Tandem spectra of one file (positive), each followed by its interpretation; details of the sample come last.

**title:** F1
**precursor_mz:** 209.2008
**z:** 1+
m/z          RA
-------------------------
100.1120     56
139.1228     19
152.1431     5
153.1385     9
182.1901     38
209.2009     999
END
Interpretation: C13H25N2+; most likely C13H24N2 as [M+H]+. No structure assigned. (p = 0.82). Observed at 87.1 min.
Fragment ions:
  209.2009 C13H25N2+ precursor
  182.1901 C12H24N+ (HCN lost)
  153.1385 C9H17N2+ (C4H8 lost)
  152.1431 C10H18N+ (C3H7N lost)
  139.1228 C8H15N2+ (C5H10 lost)
  100.1120 C6H14N+ (C7H11N lost)

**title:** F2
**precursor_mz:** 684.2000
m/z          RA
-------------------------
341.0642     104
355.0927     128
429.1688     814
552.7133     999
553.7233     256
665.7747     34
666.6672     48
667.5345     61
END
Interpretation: Reads as siloxane background ion. This scan alone may not settle the call. (p = 0.93). Observed at 87.3 min.

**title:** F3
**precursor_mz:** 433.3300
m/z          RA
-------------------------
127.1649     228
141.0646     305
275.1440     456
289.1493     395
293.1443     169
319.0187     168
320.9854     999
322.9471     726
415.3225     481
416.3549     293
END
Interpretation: Ion formula probably C27H45O4+. Much of the strong signal is not assigned to this ion. Observed at 87.4 min.

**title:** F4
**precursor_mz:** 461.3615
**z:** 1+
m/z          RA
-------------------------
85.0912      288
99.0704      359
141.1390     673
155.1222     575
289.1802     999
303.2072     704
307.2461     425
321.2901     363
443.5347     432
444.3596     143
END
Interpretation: Ion formula probably C29H49O4+. This scan alone may not settle the call. Much of the strong signal is not assigned to this ion. Observed at 86.9 min.

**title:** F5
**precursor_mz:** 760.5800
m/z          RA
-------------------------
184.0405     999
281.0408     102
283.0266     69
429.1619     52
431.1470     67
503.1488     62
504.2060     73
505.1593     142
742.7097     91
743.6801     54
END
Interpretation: Ion formula probably C42H83NO8P+. This scan alone may not settle the call. Observed at 86.9 min.

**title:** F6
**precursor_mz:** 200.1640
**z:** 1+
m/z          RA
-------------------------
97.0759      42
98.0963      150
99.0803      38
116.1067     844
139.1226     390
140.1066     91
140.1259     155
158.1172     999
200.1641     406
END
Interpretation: C11H22NO2+; most likely C11H21NO2 as [M+H]+. No structure assigned. (p = 0.74). Observed at 87.3 min.
Fragment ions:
  200.1641 C11H22NO2+ precursor
  158.1172 C8H16NO2+ (C3H6 lost)
  140.1066 C8H14NO+ (C3H8O lost)
  116.1067 C6H14NO+ (C5H8O lost)
  98.0963 C6H12N+ (C5H10O2 lost)

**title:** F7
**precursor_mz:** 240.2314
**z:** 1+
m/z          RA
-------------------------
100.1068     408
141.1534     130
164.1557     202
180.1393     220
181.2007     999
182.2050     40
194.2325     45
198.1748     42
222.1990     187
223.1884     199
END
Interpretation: Ion formula probably C15H30NO+. This scan alone may not settle the call. Much of the strong signal is not assigned to this ion. Observed at 87.0 min.

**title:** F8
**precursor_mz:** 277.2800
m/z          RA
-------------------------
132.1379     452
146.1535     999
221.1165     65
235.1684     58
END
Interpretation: No confident formula. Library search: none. Observed at 87.4 min.

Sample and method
Sample origin: Homo sapiens
Acquired on: LTQ Orbitrap Velos
Treatment: mock infection (control)
Material: primary lung fibroblasts
Method: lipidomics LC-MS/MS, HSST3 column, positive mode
Time: 48 h
Title: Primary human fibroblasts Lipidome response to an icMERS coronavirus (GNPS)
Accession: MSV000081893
